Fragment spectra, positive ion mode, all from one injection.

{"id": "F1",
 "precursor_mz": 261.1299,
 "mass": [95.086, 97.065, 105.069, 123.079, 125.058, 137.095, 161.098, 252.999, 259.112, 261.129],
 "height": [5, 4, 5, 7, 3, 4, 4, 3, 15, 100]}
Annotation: Small ions: 95.086 C7H11+. It comes off at 10.6 min.

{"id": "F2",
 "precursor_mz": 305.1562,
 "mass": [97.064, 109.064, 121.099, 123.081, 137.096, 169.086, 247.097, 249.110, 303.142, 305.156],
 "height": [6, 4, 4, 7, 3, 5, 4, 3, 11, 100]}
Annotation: Small ions: 123.081 C8H11O+. Candidate ion formulas, none certain: C12H26NaO7+ 0.14. It comes off at 10.7 min.

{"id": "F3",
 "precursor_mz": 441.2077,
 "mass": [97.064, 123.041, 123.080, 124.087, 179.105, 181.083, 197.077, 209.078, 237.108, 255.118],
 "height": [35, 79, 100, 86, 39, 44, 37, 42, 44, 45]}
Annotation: No annotation. It comes off at 10.7 min.

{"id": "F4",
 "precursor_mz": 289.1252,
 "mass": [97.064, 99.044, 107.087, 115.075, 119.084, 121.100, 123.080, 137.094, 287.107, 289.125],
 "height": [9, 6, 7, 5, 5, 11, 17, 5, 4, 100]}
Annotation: Small ions: 107.087 C8H11+. Candidate ion formulas, none certain: C11H22NaO7+ 0.19. It comes off at 10.8 min.

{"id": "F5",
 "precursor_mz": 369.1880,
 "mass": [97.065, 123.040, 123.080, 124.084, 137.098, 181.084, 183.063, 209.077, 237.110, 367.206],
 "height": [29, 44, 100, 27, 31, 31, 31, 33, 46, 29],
 "assignment": ["C6H9O+", "", "C8H11O+", "", "", "C8H14NaO3+ (loss of C9H16O4)", "C7H12NaO4+ (loss of C10H18O3)", "C9H14NaO4+ (loss of C8H16O3)", "C11H18NaO4+ (loss of C6H12O3)", ""]}
Annotation: Ion formula probably C17H30NaO7+. A better scan would help confirm this. It comes off at 10.8 min.

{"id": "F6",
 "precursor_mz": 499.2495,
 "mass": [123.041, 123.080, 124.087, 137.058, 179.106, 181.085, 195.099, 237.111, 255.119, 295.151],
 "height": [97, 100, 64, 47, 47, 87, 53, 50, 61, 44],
 "assignment": ["C5H8NaO2+", "C8H11O+", "", "C6H10NaO2+", "C11H15O2+", "", "C9H16NaO3+", "", "C11H20NaO5+", "C14H24NaO5+"]}
Annotation: Ion formula probably C23H40NaO10+. It comes off at 10.8 min.

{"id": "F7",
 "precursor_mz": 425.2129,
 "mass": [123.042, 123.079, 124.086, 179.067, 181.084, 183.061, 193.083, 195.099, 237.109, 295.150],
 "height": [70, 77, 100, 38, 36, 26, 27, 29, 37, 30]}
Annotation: Candidate ion formulas, none certain: C20H34NaO8+ 0.09. It comes off at 10.9 min.

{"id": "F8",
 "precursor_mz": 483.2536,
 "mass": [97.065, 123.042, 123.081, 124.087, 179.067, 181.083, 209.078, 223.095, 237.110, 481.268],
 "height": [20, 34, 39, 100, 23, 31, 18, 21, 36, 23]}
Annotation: Small ions: 97.065 C6H9O+. It comes off at 10.9 min.

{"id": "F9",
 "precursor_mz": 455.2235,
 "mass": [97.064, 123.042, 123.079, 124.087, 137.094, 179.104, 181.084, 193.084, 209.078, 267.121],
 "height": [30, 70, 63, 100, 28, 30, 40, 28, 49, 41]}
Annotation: Not annotated. It comes off at 10.9 min.

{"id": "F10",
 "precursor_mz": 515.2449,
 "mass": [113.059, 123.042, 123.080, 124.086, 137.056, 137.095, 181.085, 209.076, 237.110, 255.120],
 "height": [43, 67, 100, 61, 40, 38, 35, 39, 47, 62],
 "assignment": ["C6H9O2+", "", "C8H11O+", "C6H10N3+", "", "", "C10H13O3+", "C6H13N2O6+", "", ""]}
Annotation: Ion formula probably C21H35N6O9+. This spectrum alone may not be enough to confirm it. It comes off at 10.9 min.

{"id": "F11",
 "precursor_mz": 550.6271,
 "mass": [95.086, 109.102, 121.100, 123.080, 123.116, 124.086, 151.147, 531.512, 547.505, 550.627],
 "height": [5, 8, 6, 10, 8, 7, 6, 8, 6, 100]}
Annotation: Small ions: 109.102 C8H13+, 95.086 C7H11+. It comes off at 11.0 min.

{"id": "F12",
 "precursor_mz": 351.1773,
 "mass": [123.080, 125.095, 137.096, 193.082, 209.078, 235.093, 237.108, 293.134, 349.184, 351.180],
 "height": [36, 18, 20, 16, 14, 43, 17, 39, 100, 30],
 "assignment": ["C8H11O+", "", "C9H13O+", "C9H14NaO3+ (loss of C8H14O3)", "C9H14NaO4+ (loss of C8H14O2)", "C11H16NaO4+ (loss of C6H12O2)", "C11H18NaO4+ (loss of C6H10O2)", "C14H22NaO5+ (loss of C3H6O)", "", "C17H28NaO6+ precursor"]}
Annotation: Ion formula probably C17H28NaO6+. A better scan would help confirm this. It comes off at 11.0 min.

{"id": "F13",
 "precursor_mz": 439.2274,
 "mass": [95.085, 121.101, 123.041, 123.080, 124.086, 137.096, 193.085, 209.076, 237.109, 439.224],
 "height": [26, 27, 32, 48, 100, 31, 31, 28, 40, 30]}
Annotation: Small ions: 121.101 C9H13+, 95.085 C7H11+. It comes off at 11.0 min.

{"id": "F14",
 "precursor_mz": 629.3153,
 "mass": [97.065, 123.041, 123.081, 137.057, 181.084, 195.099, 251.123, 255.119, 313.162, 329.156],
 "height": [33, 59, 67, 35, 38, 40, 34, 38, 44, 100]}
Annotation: Small ions: 123.081 C8H11O+. Candidate ion formulas, none certain: C29H50NaO13+ 0.11. It comes off at 11.2 min.

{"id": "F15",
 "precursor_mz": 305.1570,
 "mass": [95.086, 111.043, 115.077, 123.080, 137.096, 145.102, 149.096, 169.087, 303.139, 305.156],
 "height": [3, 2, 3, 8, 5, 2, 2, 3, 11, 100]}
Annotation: Small ions: 95.086 C7H11+. Candidate ion formulas, none certain: C12H26NaO7+ 0.11. It comes off at 11.2 min.

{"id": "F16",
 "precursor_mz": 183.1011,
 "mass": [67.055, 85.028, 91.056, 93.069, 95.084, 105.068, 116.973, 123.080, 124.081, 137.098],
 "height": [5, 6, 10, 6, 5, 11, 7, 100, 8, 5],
 "assignment": ["C5H7+ (loss of C5H8O3)", "C4H5O2+ (loss of C6H10O)", "", "C7H9+ (loss of C3H6O3)", "", "", "", "C8H11O+ (loss of C2H4O2)", "", ""]}
Annotation: Ion formula probably C10H15O3+. This spectrum alone may not be enough to confirm it. It comes off at 11.2 min.

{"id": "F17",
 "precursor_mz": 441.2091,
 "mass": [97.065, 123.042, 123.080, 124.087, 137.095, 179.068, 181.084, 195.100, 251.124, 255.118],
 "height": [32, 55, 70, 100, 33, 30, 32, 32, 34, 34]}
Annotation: Candidate ion formulas, none certain: C20H34NaO9+ 0.13. It comes off at 11.3 min.

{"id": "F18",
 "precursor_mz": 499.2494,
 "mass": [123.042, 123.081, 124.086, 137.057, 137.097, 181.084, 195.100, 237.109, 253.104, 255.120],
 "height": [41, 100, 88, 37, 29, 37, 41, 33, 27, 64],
 "assignment": ["C5H8NaO2+", "C8H11O+", "", "C6H10NaO2+", "C9H13O+", "C8H14NaO3+", "C9H16NaO3+", "C11H18NaO4+", "C11H18NaO5+", "C11H20NaO5+"]}
Annotation: Ion formula probably C23H40NaO10+. It comes off at 11.3 min.

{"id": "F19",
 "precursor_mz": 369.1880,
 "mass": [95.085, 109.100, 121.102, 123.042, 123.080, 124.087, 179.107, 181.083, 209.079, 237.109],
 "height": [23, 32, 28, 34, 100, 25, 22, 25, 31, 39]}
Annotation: Small ions: 121.102 C9H13+, 95.085 C7H11+. Candidate ion formulas, none certain: C17H30NaO7+ 0.19. It comes off at 11.4 min.

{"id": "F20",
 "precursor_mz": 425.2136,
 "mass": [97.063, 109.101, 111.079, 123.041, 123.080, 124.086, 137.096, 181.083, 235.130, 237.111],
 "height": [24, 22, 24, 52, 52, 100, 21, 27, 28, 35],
 "assignment": ["C4H10NaO+", "C8H13+", "C5H12NaO+", "C5H8NaO2+", "C8H11O+", "", "C9H13O+", "C8H14NaO3+", "C12H20NaO3+ (loss of C8H14O5)", ""]}
Annotation: Ion formula probably C20H34NaO8+. This spectrum alone may not be enough to confirm it. It comes off at 11.4 min.

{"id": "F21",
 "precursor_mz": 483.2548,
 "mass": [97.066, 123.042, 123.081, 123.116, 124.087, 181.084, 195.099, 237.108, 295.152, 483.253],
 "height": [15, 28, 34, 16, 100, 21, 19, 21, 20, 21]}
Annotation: Small ions: 97.066 C6H9O+. It comes off at 11.4 min.

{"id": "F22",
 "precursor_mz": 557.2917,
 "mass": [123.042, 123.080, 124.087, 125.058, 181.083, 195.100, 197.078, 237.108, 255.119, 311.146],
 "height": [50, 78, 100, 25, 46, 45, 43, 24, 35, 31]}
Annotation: Candidate ion formulas, none certain: C26H46NaO11+ 0.12. It comes off at 11.5 min.

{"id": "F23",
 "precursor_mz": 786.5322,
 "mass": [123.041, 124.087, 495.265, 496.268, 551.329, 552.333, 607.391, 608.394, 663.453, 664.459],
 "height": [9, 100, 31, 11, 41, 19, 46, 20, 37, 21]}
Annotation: No confident match or formula. It comes off at 11.5 min.

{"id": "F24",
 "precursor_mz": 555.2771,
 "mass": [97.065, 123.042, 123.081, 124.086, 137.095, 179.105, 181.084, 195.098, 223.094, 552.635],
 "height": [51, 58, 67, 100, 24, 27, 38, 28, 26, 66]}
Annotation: Not annotated. It comes off at 11.6 min.

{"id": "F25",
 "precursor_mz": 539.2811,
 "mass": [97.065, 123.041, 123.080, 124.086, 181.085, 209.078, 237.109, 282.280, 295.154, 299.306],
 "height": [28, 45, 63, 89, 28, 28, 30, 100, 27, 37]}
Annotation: No confident match or formula. It comes off at 11.6 min.

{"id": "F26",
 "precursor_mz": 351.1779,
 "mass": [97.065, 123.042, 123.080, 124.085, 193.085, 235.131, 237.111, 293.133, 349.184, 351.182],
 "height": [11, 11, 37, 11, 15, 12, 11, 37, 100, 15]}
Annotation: Ion formula probably C17H28NaO6+. This spectrum alone may not be enough to confirm it. It comes off at 11.6 min.

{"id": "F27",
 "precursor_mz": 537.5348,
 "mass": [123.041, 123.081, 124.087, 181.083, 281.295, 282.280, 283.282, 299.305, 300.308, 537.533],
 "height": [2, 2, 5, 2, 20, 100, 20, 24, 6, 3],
 "assignment": ["", "", "", "", "C18H37N2+", "C18H36NO+", "", "C18H39N2O+", "", "C34H69N2O2+ precursor"]}
Annotation: Tentatively N-[2-(hexadecanoylamino)ethyl]hexadecanamide, CCCCCCCCCCCCCCCC(=O)NCCNC(=O)CCCCCCCCCCCCCCC or a related isomer (C34H68N2O2, [M+H]+). Class: Fatty Acyls. It comes off at 11.7 min.
Structure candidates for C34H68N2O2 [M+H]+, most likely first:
- N-[2-(hexadecanoylamino)ethyl]hexadecanamide, CCCCCCCCCCCCCCCC(=O)NCCNC(=O)CCCCCCCCCCCCCCC, p=0.66
- none of these, p=0.34

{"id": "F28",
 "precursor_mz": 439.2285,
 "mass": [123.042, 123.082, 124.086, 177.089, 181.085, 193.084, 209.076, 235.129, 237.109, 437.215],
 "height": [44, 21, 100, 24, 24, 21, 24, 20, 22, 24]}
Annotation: Not annotated. It comes off at 11.8 min.

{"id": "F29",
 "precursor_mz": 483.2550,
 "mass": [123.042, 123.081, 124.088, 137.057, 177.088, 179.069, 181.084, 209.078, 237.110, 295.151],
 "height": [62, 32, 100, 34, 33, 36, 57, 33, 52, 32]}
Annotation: Small ions: 123.081 C8H11O+. It comes off at 12.0 min.

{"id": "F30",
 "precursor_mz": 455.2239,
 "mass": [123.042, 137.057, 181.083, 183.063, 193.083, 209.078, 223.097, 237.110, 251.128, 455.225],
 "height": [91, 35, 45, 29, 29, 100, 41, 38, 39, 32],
 "assignment": ["C5H8NaO2+", "C6H10NaO2+", "C8H14NaO3+", "C7H12NaO4+", "C9H14NaO3+", "C9H14NaO4+", "C12H15O4+", "", "C14H19O4+", "C21H36NaO9+ precursor"]}
Annotation: Ion formula probably C21H36NaO9+. A better scan would help confirm this. It comes off at 12.1 min.

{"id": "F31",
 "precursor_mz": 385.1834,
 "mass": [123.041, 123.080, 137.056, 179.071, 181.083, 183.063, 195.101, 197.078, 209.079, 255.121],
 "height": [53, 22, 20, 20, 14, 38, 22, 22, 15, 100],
 "assignment": ["C5H8NaO2+", "C8H11O+", "C6H10NaO2+", "C10H11O3+", "C8H14NaO3+", "C7H12NaO4+", "C11H15O3+ (loss of C6H15NaO5)", "C8H14NaO4+ (loss of C9H16O4)", "C9H14NaO4+ (loss of C8H16O4)", ""]}
Annotation: Ion formula probably C17H30NaO8+. It comes off at 12.1 min.

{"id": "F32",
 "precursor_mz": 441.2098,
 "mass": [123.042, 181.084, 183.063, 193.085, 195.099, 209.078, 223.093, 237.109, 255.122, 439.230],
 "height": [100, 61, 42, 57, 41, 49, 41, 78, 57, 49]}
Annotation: Candidate ion formulas, none certain: C20H34NaO9+ 0.14. It comes off at 12.1 min.

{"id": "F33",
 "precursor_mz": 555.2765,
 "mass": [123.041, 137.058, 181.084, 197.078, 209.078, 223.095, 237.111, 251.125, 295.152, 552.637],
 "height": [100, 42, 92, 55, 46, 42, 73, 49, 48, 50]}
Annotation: Candidate ion formulas, none certain: C26H44NaO11+ 0.11. It comes off at 12.2 min.

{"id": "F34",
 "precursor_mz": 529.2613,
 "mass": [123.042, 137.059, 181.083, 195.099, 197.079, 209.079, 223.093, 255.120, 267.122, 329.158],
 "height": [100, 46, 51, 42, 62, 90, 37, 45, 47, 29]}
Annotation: Candidate ion formulas, none certain: C24H42NaO11+ 0.13. It comes off at 12.2 min.

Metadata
Sample origin: Homo sapiens
MS platform: maXis
Run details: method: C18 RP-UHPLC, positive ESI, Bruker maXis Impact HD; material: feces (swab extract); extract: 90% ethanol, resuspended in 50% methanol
Data set: feeding study
